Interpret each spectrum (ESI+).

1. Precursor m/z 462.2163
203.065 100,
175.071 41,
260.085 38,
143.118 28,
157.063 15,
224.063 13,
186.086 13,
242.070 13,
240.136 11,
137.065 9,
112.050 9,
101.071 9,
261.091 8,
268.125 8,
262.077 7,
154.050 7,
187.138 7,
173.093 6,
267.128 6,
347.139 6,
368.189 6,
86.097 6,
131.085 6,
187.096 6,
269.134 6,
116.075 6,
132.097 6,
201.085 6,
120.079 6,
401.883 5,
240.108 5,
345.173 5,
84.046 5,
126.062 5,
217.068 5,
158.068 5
Fragments with one fitting formula: 143.118 C7H15N2O+, 131.085 C10H11+, 112.050 C4H6N3O+, 101.071 C4H9N2O+. Retention time: 2.6 min.

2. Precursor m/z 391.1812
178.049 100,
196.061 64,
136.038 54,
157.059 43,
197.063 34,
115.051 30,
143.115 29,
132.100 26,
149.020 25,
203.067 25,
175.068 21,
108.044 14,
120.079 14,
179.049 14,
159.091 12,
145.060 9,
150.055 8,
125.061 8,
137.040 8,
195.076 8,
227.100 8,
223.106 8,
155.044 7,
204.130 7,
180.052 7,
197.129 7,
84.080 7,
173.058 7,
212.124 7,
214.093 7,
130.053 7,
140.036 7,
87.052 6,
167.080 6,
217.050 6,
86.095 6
Fragments with one fitting formula: 159.091 C10H11N2+, 155.044 C6H7N2O3+, 145.060 C5H9N2O3+. Retention time: 2.6 min.

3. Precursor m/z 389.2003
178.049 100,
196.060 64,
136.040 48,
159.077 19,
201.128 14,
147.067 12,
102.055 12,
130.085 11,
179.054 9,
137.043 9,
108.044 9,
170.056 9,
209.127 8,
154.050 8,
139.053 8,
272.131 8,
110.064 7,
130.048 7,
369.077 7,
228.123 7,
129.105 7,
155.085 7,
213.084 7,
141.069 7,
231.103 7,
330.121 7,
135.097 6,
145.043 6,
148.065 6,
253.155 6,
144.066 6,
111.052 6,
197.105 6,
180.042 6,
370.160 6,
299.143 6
Fragments with one fitting formula: 155.085 C12H11+, 154.050 C7H8NO3+, 141.069 C11H9+, 102.055 C4H8NO2+. Retention time: 2.7 min.

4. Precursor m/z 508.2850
209.102 100,
322.183 27 C10H24N7O5+,
192.076 24 C9H10N3O2+,
181.107 14 C7H17O5+,
110.072 12,
129.101 11 C6H13N2O+,
166.060 9 C7H8N3O2+,
323.184 8,
136.075 8 C8H10NO+,
163.095 7,
251.145 7 C7H19N6O4+,
187.106 6 C8H15N2O3+,
230.113 6 C9H16N3O4+,
135.068 6,
138.053 6,
102.054 6 C4H8NO2+,
84.082 6,
242.116 5 C15H16NO2+,
300.193 5 C15H22N7+,
249.089 5,
112.086 5 C5H10N3+,
453.172 5,
432.261 4 C22H34N5O4+,
356.084 4,
200.139 4 C9H18N3O2+,
318.135 4,
157.064 4,
241.081 4,
120.081 4,
299.063 4,
285.159 4,
279.084 4,
204.065 4,
428.139 4,
139.050 4,
241.103 4
Likely formula C23H37N7O6 ([M+H]+, ion C23H38N7O6+). Likely class: Polypeptides. A better scan would help confirm this. Retention time: 2.7 min.

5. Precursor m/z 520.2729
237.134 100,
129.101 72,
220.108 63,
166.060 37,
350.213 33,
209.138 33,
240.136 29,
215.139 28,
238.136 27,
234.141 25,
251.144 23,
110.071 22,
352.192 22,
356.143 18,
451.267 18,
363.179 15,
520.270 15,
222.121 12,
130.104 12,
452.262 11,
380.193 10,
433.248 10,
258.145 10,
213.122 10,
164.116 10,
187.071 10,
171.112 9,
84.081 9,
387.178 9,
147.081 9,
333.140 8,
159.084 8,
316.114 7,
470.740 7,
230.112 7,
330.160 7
Fragments with one fitting formula: 171.112 C8H15N2O2+, 84.081 C5H10N+. Retention time: 2.8 min.

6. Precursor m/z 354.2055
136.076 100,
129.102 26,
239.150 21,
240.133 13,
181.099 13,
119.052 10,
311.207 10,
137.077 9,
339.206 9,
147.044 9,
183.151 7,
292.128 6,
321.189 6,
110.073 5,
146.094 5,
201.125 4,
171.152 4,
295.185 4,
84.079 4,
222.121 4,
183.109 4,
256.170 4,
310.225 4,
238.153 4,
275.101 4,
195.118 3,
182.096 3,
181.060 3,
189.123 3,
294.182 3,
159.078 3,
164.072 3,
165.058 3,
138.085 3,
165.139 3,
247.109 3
Fragments with one fitting formula: 136.076 C8H10NO+, 129.102 C6H13N2O+. Often a marker: 136.076 (tyrosine immonium); isomers are possible. Retention time: 2.8 min.

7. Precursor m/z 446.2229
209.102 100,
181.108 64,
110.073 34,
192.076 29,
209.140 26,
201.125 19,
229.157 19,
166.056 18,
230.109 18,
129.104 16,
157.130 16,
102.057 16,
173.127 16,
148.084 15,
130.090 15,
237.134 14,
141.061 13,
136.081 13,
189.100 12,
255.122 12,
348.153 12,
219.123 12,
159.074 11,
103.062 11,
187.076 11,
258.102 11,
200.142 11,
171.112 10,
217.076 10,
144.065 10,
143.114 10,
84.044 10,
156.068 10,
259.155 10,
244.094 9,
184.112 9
Fragments with one fitting formula: 171.112 C8H15N2O2+, 144.065 C6H10NO3+, 84.044 C4H6NO+. Retention time: 2.8 min.

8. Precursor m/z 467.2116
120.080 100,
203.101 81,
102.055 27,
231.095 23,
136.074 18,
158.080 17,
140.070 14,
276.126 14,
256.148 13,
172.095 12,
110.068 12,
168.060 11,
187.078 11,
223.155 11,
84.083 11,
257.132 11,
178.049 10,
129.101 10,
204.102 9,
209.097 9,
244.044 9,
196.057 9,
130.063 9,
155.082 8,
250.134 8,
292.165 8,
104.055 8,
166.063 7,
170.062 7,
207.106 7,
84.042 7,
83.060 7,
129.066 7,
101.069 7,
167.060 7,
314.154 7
Fragments with one fitting formula: 140.070 C7H10NO2+, 120.080 C8H10N+, 102.055 C4H8NO2+, 83.060 C4H7N2+. Often a marker: 120.080 (phenylalanine immonium); isomers are possible. Retention time: 2.9 min.

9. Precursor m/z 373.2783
129.102 100 C6H13N2O+,
84.080 69 C5H10N+,
197.164 46 C11H21N2O+,
152.141 23,
224.172 17,
130.104 14,
251.143 13,
225.159 13 C12H21N2O2+,
120.081 11 C8H10N+,
136.039 10 C7H6NO2+,
110.070 10 C5H8N3+,
178.048 9,
86.098 9,
85.085 8,
164.032 8,
199.178 7,
114.092 7 C6H12NO+,
226.169 7,
179.151 7 C6H19N4O2+,
132.100 6,
297.178 6,
198.167 6,
173.062 6,
101.108 5,
210.107 5,
265.076 5,
172.037 5,
134.080 5 C5H12NO3+,
184.111 5 C13H14N+,
181.157 5,
240.056 5,
236.117 5,
357.140 5,
138.098 4,
164.136 4,
154.054 4
[M+H]+ of C18H36N4O4; a weak lead is Leu-Lys-Leu, CC(C)CC(N)C(=O)NC(CCCCN)C(=O)NC(CC(C)C)C(=O)O or something close to it. Retention time: 3.0 min.

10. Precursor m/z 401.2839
225.169 100,
183.148 71 C10H19N2O+,
288.202 59 C12H26N5O3+,
112.087 46 C5H10N3+,
401.285 44 precursor,
110.072 42,
156.077 37 C6H10N3O2+,
157.109 26,
271.178 24,
129.101 23,
136.074 18 C8H10NO+,
132.082 17,
384.258 16 C18H34N5O4+,
127.049 14 C5H7N2O2+,
159.097 14,
253.162 14 C7H21N6O4+,
98.062 13,
86.097 13 C5H12N+,
211.146 12,
215.140 12 C13H17N3+•,
120.084 12,
187.107 12 C8H15N2O3+,
237.134 12 C13H19NO3+•,
115.086 11 C5H11N2O+,
185.162 11,
121.085 11 C5H13O3+,
179.121 11,
199.104 11,
208.142 10,
84.079 10,
290.150 10,
220.105 10,
244.121 9,
175.114 9,
173.133 9 C13H17+,
166.061 9 C7H8N3O2+
Best ion formula, uncertain: C18H37N6O4+. Retention time: 3.0 min.

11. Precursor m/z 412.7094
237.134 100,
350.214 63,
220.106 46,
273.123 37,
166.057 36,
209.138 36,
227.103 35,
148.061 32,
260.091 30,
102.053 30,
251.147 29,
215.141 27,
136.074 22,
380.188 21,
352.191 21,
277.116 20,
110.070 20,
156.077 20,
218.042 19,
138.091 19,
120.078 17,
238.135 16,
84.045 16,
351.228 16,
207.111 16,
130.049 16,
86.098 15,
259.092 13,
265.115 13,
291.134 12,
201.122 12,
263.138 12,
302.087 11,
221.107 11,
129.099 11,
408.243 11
Fragments with one fitting formula: 138.091 C8H12NO+, 130.049 C5H8NO3+, 110.070 C5H8N3+, 84.045 C4H6NO+. Often a marker: 110.070 (histidine immonium), 84.045 (glutamate or glutamine fragment); isomers are possible. Retention time: 3.0 min.

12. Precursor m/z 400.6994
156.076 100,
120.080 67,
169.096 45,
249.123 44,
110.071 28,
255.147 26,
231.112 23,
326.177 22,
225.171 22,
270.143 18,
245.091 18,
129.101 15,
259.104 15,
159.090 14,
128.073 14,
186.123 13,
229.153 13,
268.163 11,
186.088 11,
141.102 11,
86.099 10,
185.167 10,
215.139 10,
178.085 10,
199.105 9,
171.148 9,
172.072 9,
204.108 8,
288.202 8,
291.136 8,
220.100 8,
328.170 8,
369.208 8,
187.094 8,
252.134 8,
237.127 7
Fragments with one fitting formula: 156.076 C6H10N3O2+, 120.080 C8H10N+, 110.071 C5H8N3+. Often a marker: 120.080 (phenylalanine immonium), 110.071 (histidine immonium); isomers are possible. Retention time: 3.1 min.

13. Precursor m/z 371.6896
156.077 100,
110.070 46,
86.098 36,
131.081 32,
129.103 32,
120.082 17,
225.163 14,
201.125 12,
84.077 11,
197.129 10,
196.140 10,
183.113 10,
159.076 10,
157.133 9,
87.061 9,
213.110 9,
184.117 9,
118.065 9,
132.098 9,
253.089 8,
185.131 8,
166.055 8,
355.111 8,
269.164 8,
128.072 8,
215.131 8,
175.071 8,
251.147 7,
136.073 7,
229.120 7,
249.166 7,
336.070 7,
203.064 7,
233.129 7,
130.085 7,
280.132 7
Fragments with one fitting formula: 159.076 C6H11N2O3+, 157.133 C8H17N2O+, 131.081 C5H11N2O2+, 118.065 C8H8N+, 110.070 C5H8N3+. Often a marker: 110.070 (histidine immonium); isomers are possible. Retention time: 3.1 min.

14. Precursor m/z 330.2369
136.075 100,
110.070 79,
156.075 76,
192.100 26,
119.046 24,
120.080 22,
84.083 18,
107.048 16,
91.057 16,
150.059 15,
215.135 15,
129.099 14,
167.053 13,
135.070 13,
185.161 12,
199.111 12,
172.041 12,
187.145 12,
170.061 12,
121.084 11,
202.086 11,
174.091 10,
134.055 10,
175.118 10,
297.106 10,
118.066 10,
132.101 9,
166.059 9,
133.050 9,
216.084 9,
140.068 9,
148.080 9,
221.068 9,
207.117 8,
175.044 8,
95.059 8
Fragments with one fitting formula: 120.080 C8H10N+, 110.070 C5H8N3+, 95.059 C5H7N2+. Often a marker: 120.080 (phenylalanine immonium), 110.070 (histidine immonium); isomers are possible. Retention time: 3.1 min.

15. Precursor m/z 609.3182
244.129 100 C10H18N3O4+,
173.128 99 C8H17N2O2+,
186.121 85,
129.103 77,
226.116 48,
214.119 46,
232.138 43,
294.179 38,
609.324 36 precursor,
120.081 35 C8H10N+,
209.092 33 C10H13N2O3+,
174.129 31,
116.069 19,
187.108 18 C8H15N2O3+,
207.109 18 C6H15N4O4+,
215.111 17,
279.090 17 C20H11N2+,
84.082 17,
110.071 16 C5H8N3+,
201.123 16 C9H17N2O3+,
227.119 16,
215.140 15,
213.088 15 C10H9N6+,
315.128 15 C12H19N4O6+,
329.140 14 C8H21N6O8+,
171.115 14,
245.135 13,
458.199 13 C19H30N4O9+•,
287.137 13 C16H19N2O3+,
362.129 12 C12H20N5O8+,
202.126 12,
245.108 12 C5H17N4O7+,
316.135 12 C9H22N3O9+,
219.105 12,
344.143 12 C14H22N3O7+,
130.100 12
Likely formula C28H44N6O9 ([M+H]+, ion C28H45N6O9+). A better scan would help confirm this. Retention time: 3.2 min.

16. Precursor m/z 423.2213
136.074 100 C8H10NO+,
202.085 55 C12H12NO2+,
246.123 37 C13H16N3O2+,
247.109 35,
219.113 14,
120.081 12 C8H10N+,
264.133 12 C13H18N3O3+,
86.095 10 C5H12N+,
129.104 9,
137.079 8,
84.081 8 C5H10N+,
274.116 7,
83.063 7,
135.066 7 C6H7N4+,
107.050 6,
101.070 6 C4H9N2O+,
110.073 6,
405.214 5 C20H29N4O5+,
159.112 5 C7H15N2O2+,
91.053 5 C7H7+,
174.093 5,
239.073 5,
102.054 5 C4H8NO2+,
132.106 5,
159.090 4,
180.065 4 C9H10NO3+,
292.131 4,
185.089 4,
230.158 4,
119.048 4,
115.090 4,
120.066 4,
204.098 4,
84.044 3,
227.110 3,
275.099 3
[M+H]+ of C20H30N4O6; a weak lead is Gln-Tyr-Leu, CC(C)CC(NC(=O)C(Cc1ccc(O)cc1)NC(=O)C(N)CCC(N)=O)C(=O)O or something close to it. Likely class: Polypeptides. Retention time: 3.2 min.

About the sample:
The study covers: Homo sapiens, Bacteria
Instrument: Orbitrap Fusion
Preparation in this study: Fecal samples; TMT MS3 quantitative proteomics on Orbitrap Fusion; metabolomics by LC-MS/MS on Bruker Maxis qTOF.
Project: UC Severity Multiomics MSV000082094
Accession: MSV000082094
